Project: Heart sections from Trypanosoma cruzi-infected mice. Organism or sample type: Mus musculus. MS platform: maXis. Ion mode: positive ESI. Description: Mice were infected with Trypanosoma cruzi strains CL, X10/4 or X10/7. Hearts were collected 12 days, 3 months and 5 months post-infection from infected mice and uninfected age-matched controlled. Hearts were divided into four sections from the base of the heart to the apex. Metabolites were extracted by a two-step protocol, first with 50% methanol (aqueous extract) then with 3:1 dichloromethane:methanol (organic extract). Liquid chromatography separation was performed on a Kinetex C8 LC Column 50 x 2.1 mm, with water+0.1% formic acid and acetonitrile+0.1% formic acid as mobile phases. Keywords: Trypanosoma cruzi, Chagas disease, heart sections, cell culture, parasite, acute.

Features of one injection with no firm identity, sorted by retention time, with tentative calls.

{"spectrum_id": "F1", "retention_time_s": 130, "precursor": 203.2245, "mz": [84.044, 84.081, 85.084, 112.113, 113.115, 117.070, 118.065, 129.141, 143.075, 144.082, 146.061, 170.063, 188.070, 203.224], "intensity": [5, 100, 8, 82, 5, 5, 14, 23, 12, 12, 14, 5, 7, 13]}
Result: Tentative composition C10H27N4+. This scan alone may not settle the call. Much of the strong signal is not assigned to this ion.

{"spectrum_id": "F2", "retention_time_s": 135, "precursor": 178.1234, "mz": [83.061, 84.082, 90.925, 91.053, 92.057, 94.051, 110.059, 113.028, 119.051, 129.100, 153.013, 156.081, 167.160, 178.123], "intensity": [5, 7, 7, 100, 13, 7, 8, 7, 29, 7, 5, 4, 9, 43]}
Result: Ion formula C11H16NO+; adduct and structure open. This scan alone may not settle the call.
Peak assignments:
178.123 C11H16NO+ (precursor)
119.051 C8H7O+
110.059 C6H8NO+
91.053 C7H7+
84.082 C5H10N+
Structure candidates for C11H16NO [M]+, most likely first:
(2-formylphenyl)methyl-trimethylazanium, C[N+](C)(C)Cc1ccccc1C=O (0.16)
trimethyl(phenacyl)azanium, C[N+](C)(C)CC(=O)c1ccccc1 (0.14)
trimethyl-(4-methylbenzoyl)azanium, Cc1ccc(C(=O)[N+](C)(C)C)cc1 (0.09)
none of these (0.61)

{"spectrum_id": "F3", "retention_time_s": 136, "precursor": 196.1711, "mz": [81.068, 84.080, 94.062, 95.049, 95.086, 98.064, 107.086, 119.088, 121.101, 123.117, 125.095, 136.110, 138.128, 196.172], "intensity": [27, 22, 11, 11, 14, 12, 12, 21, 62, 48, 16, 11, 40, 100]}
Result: Tentative composition C12H22NO+.
Peak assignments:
196.172 C12H22NO+ (precursor)
138.128 C9H16N+
125.095 C8H13O+
123.117 C9H15+
121.101 C9H13+
107.086 C8H11+
95.086 C7H11+
95.049 C6H7O+
84.080 C5H10N+
Structure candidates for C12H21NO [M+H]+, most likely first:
Cornifronin A, CCCCC(C)C=C(C)C=CC(N)=O (0.14)
Calyxamine B, CC(=O)C=C1CC(C)(C)NC(C)(C)C1 (0.09)
N,N,3-trimethyl-2-oxatricyclo[3.3.1.13,7]decan-1-amine, CN(C)C12CC3CC(CC(C)(C3)O1)C2 (0.07)
none of these (0.70)

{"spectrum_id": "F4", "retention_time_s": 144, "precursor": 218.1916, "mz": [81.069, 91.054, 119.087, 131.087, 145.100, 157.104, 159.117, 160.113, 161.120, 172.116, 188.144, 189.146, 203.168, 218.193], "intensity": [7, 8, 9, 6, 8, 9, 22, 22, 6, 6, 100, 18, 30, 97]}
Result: Tentative composition C15H24N+.
Peak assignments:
218.193 C15H24N+ (precursor)
188.144 C13H18N+
160.113 C11H14N+
159.117 C12H15+
145.100 C11H13+
131.087 C10H11+
119.087 C9H11+
91.054 C7H7+
81.069 C6H9+

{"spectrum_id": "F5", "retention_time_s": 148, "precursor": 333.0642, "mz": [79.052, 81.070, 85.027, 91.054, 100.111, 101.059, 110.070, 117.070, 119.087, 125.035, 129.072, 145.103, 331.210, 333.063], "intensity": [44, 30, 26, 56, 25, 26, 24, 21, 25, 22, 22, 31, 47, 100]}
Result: Likely Sulfadimethoxine, COc1cc(NS(=O)(=O)c2ccc(N)cc2)nc(OC)n1 or a close isomer (C12H14N4O4S, [M+Na]+). Another ion of the same compound would help confirm this.
Peak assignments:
333.063 C12H14N4NaO4S+ (precursor)
119.087 C9H11+
117.070 C9H9+
101.059 C5H9O2+
91.054 C7H7+
81.070 C6H9+

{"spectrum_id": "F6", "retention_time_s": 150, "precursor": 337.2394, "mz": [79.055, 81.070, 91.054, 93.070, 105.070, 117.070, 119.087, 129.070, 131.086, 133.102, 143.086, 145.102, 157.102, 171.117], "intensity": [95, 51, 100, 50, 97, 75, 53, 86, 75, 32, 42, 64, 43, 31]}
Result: [M+H-H2O]+ of C20H34O5; best candidate, uncertain: dinoprost, CCCCCC(O)C=CC1C(O)CC(O)C1CC=CCCCC(=O)O.
Peak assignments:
171.117 C13H15+
157.102 C12H13+
145.102 C11H13+
143.086 C11H11+
133.102 C10H13+
131.086 C10H11+
129.070 C10H9+
119.087 C9H11+
117.070 C9H9+
105.070 C8H9+
93.070 C7H9+
91.054 C7H7+
81.070 C6H9+
79.055 C6H7+
Structure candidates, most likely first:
dinoprost, CCCCCC(O)C=CC1C(O)CC(O)C1CC=CCCCC(=O)O as [M+H-H2O]+ (0.53)
PGB1, CCCCCC(O)C=CC1=C(CCCCCCC(=O)O)C(=O)CC1 as [M+H]+ (0.11)
5-F2c-IsoP, CCCCCC=CCC1C(O)CC(O)C1C=CC(O)CCCC(=O)O as [M+H-H2O]+ (0.05)
none of these (0.31)

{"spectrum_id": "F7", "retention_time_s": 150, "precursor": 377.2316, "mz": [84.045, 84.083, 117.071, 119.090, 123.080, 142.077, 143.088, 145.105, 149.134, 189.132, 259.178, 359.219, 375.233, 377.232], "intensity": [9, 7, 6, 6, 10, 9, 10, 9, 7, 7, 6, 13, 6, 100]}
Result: Tentative composition C22H33O5+. This scan alone may not settle the call.

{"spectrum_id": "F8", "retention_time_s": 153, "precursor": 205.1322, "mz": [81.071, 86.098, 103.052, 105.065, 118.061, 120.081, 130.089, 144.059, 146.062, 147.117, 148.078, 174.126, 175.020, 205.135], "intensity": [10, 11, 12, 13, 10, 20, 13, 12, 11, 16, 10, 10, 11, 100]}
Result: Tentative composition C12H17N2O+. This scan alone may not settle the call.
